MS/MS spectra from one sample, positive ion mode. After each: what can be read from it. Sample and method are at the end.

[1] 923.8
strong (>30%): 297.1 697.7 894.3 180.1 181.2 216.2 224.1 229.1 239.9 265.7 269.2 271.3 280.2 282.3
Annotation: Ion formula probably C58H108KO5+. This ion alone may not settle the call. The spectrum may be mixed. RT 9.7 min.

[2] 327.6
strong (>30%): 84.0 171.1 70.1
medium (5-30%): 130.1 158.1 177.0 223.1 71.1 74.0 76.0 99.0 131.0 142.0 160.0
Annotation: Reads as multiply charged ion. This ion alone may not settle the call. RT 7.8 min.

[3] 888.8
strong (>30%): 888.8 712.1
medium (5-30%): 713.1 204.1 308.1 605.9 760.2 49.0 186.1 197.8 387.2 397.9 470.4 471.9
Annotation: Reads as multiply charged ion. This ion alone may not settle the call. The spectrum may be mixed. RT 8.0 min.

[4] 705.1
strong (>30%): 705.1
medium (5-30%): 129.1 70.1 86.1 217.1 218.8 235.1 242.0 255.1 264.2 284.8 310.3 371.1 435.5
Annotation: Reads as multiply charged ion. This ion alone may not settle the call. The spectrum may be mixed. RT 8.2 min.

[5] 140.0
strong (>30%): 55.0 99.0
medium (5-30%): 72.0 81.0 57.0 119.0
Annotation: Reads as inorganic or metal-containing ion. RT 6.5 min.

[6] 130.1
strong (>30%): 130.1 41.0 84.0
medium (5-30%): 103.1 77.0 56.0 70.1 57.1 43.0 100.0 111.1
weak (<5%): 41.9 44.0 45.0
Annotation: Ion formula probably C6H12NS+. RT 10.0 min.

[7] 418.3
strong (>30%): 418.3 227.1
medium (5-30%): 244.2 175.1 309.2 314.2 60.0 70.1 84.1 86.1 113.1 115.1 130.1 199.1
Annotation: Ion formula probably C21H40NO5S+. This spectrum alone may not be enough to confirm it. RT 6.3 min.

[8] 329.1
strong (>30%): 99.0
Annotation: Reads as inorganic or metal-containing ion. RT 9.6 min.

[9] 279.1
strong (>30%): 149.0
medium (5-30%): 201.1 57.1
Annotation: Ion formula probably C11H19O8+. This spectrum alone may not be enough to confirm it. RT 5.7 min.

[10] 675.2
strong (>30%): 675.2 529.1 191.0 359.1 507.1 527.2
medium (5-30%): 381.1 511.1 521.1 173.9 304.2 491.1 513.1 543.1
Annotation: Ion formula probably C30H36NaO16+. RT 5.9 min.

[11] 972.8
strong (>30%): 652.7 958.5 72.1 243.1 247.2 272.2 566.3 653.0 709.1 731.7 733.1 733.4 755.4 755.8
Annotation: Ion formula probably C63H106NO6+. The spectrum may be mixed. RT 8.0 min.

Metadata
Organism: Homo sapiens
MS platform: ABI Sciex 6600 TripleTOF
Preparation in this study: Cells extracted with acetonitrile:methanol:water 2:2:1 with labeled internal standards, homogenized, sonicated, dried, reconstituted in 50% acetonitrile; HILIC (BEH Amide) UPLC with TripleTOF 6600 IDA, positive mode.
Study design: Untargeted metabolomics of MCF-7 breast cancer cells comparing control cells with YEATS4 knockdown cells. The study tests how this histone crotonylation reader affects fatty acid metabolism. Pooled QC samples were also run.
This injection: strain: MCF-7; genotype: wild type; material: breast cancer cells; sample source: MCF-7 cell
Title: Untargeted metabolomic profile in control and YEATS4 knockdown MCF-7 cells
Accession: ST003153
